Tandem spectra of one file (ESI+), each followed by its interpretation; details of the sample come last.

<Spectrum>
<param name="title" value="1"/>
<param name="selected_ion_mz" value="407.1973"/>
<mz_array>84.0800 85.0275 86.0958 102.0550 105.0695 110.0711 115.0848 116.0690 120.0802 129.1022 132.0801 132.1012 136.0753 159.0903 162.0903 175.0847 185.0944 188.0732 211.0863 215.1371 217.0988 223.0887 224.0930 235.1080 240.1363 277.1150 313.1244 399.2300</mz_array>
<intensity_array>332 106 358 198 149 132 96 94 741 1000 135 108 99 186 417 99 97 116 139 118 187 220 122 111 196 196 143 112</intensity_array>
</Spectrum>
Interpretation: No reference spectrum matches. Formula candidates: C21H31N2O4S+, score 0.10. Small ions: 132.0801 C9H10N+, 120.0802 C8H10N+, 116.0690 C5H10NO2+, 105.0695 C8H9+, 102.0550 C4H8NO2+, 86.0958 C5H12N+, 85.0275 C4H5O2+, 84.0800 C5H10N+. Commonly read as 120.0802 (phenylalanine immonium), 86.0958 (leucine or isoleucine immonium), 84.0800 (lysine or pipecolate immonium), though other structures fit. Eluted at 178 s.

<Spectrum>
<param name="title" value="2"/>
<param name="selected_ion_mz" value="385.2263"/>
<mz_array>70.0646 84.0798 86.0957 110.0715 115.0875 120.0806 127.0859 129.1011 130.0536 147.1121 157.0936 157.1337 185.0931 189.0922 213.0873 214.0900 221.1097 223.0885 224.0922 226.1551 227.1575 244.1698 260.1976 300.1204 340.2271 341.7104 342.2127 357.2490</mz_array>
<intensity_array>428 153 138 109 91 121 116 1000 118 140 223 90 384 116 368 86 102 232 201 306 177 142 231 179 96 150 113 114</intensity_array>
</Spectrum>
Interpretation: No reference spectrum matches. Formula: undetermined. Small ions: 157.1337 C8H17N2O+, 120.0806 C8H10N+, 86.0957 C5H12N+, 84.0798 C5H10N+, 70.0646 C4H8N+. Commonly read as 84.0798 (lysine or pipecolate immonium), 70.0646 (proline immonium), though other structures fit. Eluted at 179 s.

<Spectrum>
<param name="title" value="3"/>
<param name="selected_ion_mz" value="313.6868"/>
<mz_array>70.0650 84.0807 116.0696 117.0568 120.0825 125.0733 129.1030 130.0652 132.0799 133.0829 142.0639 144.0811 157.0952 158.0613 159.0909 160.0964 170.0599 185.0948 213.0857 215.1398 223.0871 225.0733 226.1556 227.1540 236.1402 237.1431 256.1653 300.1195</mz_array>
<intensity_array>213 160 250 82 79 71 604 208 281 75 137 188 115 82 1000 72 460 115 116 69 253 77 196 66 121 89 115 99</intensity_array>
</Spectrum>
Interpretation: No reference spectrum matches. Formula: undetermined. Small ions: 84.0807 C5H10N+, 70.0650 C4H8N+. Commonly read as 84.0807 (lysine or pipecolate immonium), 70.0650 (proline immonium), though other structures fit. Eluted at 179 s.

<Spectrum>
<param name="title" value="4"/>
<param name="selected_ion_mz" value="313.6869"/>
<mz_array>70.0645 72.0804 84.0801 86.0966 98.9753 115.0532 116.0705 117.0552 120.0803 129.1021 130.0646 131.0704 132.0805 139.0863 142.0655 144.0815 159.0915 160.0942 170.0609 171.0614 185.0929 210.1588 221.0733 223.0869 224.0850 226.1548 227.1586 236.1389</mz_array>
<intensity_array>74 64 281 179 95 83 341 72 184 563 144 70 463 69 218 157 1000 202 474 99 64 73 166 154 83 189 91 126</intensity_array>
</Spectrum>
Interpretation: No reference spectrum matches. Formula: undetermined. Small ions: 86.0966 C5H12N+, 84.0801 C5H10N+, 72.0804 C4H10N+, 70.0645 C4H8N+. Commonly read as 86.0966 (leucine or isoleucine immonium), 84.0801 (lysine or pipecolate immonium), though other structures fit. Eluted at 181 s.

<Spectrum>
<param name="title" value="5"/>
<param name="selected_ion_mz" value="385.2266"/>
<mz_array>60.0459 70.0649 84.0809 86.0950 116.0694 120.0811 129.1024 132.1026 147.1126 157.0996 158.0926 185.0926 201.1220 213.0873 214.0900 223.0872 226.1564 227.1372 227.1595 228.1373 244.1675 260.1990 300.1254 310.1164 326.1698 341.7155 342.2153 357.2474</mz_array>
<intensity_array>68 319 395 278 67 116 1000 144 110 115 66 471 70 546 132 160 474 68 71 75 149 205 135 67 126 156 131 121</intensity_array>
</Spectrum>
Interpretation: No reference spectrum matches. Formula: undetermined. Small ions: 129.1024 C6H13N2O+, 120.0811 C8H10N+, 116.0694 C5H10NO2+, 86.0950 C5H12N+, 84.0809 C5H10N+, 70.0649 C4H8N+. Commonly read as 86.0950 (leucine or isoleucine immonium), 84.0809 (lysine or pipecolate immonium), 70.0649 (proline immonium), though other structures fit. Eluted at 182 s.

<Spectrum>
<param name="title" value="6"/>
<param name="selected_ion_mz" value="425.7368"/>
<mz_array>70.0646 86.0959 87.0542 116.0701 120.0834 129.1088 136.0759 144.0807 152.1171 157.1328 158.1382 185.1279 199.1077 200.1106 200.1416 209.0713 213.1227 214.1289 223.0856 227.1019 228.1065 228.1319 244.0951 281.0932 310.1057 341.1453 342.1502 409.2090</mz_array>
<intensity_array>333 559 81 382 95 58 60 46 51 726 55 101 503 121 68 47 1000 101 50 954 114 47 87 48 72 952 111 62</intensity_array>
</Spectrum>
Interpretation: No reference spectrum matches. Formula: undetermined. Small ions: 136.0759 C8H10NO+, 116.0701 C5H10NO2+, 87.0542 C3H7N2O+, 86.0959 C5H12N+, 70.0646 C4H8N+. Commonly read as 86.0959 (leucine or isoleucine immonium), 70.0646 (proline immonium), though other structures fit. Eluted at 184 s.

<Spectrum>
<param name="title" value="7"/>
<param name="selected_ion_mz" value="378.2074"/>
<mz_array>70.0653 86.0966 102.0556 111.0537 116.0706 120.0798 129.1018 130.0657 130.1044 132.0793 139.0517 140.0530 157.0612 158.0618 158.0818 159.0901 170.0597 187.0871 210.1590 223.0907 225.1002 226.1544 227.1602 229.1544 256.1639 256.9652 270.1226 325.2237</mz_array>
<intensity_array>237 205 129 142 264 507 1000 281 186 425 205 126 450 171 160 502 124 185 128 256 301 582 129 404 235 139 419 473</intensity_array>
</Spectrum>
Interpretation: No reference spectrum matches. Formula: undetermined. Small ions: 130.0657 C9H8N+, 120.0798 C8H10N+, 116.0706 C5H10NO2+, 102.0556 C4H8NO2+, 86.0966 C5H12N+, 70.0653 C4H8N+. Commonly read as 130.0657 (indole methylene), 120.0798 (phenylalanine immonium), 86.0966 (leucine or isoleucine immonium), though other structures fit. Eluted at 184 s.

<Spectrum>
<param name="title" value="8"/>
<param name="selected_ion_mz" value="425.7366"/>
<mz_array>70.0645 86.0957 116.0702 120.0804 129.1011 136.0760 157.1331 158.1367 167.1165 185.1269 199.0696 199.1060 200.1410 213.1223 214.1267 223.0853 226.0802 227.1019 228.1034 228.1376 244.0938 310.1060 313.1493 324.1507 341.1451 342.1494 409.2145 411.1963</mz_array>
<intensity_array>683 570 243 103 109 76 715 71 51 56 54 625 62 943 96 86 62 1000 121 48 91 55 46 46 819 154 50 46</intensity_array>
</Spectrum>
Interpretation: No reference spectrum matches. Formula: undetermined. Small ions: 136.0760 C8H10NO+, 120.0804 C8H10N+, 116.0702 C5H10NO2+, 86.0957 C5H12N+, 70.0645 C4H8N+. Commonly read as 86.0957 (leucine or isoleucine immonium), 70.0645 (proline immonium), though other structures fit. Eluted at 186 s.

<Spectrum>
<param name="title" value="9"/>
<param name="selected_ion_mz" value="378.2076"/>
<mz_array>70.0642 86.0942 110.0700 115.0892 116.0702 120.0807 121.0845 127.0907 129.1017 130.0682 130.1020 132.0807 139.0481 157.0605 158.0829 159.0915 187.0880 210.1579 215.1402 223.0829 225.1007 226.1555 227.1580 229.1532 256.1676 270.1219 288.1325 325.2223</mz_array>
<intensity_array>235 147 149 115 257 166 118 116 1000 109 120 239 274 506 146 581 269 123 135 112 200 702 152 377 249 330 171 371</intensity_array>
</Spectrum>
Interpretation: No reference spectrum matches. Formula: undetermined. Small ions: 132.0807 C9H10N+, 121.0845 C5H13O3+, 120.0807 C8H10N+, 116.0702 C5H10NO2+, 70.0642 C4H8N+. Commonly read as 120.0807 (phenylalanine immonium), 70.0642 (proline immonium), though other structures fit. Eluted at 186 s.

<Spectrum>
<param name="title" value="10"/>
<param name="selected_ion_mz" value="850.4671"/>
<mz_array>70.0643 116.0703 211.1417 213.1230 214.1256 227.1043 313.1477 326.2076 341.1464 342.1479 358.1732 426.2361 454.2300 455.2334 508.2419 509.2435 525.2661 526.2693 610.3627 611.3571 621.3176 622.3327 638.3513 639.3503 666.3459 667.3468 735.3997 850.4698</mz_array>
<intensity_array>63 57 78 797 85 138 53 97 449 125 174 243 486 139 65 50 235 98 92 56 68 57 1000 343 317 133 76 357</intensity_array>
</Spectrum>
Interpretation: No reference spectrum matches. Formula: undetermined. Small ions: 116.0703 C5H10NO2+, 70.0643 C4H8N+. Eluted at 186 s.

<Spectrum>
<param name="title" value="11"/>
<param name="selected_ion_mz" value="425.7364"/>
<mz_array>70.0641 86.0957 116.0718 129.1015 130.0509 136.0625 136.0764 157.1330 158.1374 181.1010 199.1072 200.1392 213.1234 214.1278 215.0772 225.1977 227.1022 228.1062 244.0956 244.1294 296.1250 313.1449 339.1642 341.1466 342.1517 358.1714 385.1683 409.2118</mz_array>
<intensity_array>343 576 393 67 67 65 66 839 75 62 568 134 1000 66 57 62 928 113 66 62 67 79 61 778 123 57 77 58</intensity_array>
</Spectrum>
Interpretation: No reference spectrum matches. Formula: undetermined. Small ions: 86.0957 C5H12N+, 70.0641 C4H8N+. Commonly read as 86.0957 (leucine or isoleucine immonium), 70.0641 (proline immonium), though other structures fit. Eluted at 187 s.

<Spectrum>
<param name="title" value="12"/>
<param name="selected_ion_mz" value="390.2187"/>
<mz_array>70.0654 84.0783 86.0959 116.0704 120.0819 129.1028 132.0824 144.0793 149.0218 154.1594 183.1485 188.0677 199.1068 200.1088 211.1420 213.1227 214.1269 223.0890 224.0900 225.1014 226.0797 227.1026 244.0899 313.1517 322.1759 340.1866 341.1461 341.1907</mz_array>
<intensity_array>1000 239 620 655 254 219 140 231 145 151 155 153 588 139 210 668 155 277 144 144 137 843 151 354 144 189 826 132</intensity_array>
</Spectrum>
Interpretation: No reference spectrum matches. Formula: undetermined. Small ions: 154.1594 C10H20N+, 129.1028 C6H13N2O+, 116.0704 C5H10NO2+, 86.0959 C5H12N+, 70.0654 C4H8N+. Commonly read as 86.0959 (leucine or isoleucine immonium), 70.0654 (proline immonium), though other structures fit. Eluted at 189 s.

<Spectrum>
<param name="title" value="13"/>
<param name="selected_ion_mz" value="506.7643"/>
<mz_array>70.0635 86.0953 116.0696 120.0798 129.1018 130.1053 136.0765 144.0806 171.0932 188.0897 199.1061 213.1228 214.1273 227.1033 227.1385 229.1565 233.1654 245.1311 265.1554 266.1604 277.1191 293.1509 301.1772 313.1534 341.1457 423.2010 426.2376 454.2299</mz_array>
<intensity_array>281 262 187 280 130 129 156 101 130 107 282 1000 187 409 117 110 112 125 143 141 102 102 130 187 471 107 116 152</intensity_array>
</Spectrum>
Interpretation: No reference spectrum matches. Formula: undetermined. Small ions: 144.0806 C10H10N+, 120.0798 C8H10N+, 116.0696 C5H10NO2+, 86.0953 C5H12N+. Commonly read as 120.0798 (phenylalanine immonium), 86.0953 (leucine or isoleucine immonium), though other structures fit. Eluted at 189 s.

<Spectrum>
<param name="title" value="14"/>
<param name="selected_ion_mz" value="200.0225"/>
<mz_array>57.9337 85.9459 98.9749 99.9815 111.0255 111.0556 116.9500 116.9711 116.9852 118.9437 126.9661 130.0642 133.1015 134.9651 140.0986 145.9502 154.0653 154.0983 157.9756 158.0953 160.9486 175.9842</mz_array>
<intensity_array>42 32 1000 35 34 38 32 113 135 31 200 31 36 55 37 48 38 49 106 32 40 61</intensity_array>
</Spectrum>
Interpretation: Reads as inorganic or metal-containing ion. (p = 0.80). Eluted at 190 s.

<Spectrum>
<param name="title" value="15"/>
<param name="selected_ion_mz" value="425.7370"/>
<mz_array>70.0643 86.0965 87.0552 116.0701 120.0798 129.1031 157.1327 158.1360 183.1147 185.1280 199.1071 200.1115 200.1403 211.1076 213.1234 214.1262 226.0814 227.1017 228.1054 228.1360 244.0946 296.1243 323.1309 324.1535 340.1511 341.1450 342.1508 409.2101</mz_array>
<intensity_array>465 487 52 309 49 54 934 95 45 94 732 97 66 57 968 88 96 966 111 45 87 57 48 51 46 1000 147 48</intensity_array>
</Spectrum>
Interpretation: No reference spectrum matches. Formula: undetermined. Small ions: 116.0701 C5H10NO2+, 87.0552 C3H7N2O+, 86.0965 C5H12N+, 70.0643 C4H8N+. Commonly read as 86.0965 (leucine or isoleucine immonium), 70.0643 (proline immonium), though other structures fit. Eluted at 192 s.

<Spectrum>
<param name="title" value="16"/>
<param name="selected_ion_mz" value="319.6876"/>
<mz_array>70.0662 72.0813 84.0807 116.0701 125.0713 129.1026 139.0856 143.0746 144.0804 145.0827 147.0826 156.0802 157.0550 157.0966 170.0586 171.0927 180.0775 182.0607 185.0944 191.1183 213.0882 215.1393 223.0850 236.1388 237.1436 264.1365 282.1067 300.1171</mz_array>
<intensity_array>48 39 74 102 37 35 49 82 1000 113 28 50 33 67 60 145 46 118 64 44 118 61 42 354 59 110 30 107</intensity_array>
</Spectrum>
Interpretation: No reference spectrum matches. Formula: undetermined. Small ions: 116.0701 C5H10NO2+, 84.0807 C5H10N+. Eluted at 193 s.

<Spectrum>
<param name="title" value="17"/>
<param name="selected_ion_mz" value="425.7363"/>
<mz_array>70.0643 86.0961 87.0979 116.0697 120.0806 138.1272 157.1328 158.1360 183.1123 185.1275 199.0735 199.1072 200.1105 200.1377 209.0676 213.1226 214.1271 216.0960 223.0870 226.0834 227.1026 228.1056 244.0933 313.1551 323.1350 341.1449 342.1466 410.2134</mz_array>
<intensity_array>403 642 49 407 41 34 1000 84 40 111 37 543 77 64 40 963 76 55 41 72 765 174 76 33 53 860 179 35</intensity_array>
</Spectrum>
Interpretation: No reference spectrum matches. Formula: undetermined. Small ions: 116.0697 C5H10NO2+, 86.0961 C5H12N+, 70.0643 C4H8N+. Commonly read as 86.0961 (leucine or isoleucine immonium), 70.0643 (proline immonium), though other structures fit. Eluted at 194 s.

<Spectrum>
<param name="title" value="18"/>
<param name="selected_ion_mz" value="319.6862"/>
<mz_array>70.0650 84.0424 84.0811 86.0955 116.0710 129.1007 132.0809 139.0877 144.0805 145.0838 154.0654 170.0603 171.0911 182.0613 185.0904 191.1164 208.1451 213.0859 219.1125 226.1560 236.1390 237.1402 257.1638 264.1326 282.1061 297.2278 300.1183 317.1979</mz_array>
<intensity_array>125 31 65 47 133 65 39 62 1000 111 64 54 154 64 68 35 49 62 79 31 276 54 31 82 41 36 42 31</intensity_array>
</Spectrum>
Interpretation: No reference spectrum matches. Formula: undetermined. Small ions: 116.0710 C5H10NO2+, 84.0811 C5H10N+, 70.0650 C4H8N+. Eluted at 194 s.

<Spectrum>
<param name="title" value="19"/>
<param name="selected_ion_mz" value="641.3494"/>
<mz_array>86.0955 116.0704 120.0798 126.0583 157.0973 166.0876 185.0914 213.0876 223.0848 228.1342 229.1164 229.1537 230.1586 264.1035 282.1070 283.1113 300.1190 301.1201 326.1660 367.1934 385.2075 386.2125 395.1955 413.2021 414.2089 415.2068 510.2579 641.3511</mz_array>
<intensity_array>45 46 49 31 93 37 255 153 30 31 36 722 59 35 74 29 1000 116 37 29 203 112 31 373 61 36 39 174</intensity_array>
<ann>"C5H12N+" "C5H10NO2+" "C8H10N+" "" "C7H13N2O2+" "" "C8H13N2O3+" "" "" "" "" "C11H21N2O3+" "" "" "C12H16N3O5+" "" "" "" "" "" "" "" "" "C18H29N4O7+" "" "" "" "C29H49N6O10+ (precursor)"</ann>
</Spectrum>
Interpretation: Ion C29H49N6O10+, likely [M+H]+ of C29H48N6O10; structure open. (p = 0.76). Eluted at 195 s.

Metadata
Source: Pseudomonas aeruginosa
Mass spectrometer: impact
Study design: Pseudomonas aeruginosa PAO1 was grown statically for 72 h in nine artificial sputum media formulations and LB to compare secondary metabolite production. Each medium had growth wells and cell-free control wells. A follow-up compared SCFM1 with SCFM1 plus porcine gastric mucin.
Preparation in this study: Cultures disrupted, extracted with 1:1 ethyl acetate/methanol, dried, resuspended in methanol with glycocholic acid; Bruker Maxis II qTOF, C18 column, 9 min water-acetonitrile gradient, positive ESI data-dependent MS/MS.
Sample metadata: time: 72 h; medium: ASMDM artificial sputum medium; setting: static 24-well plate, 37 C; strain: PAO1; porcine gastric mucin % w/v: 1
Project: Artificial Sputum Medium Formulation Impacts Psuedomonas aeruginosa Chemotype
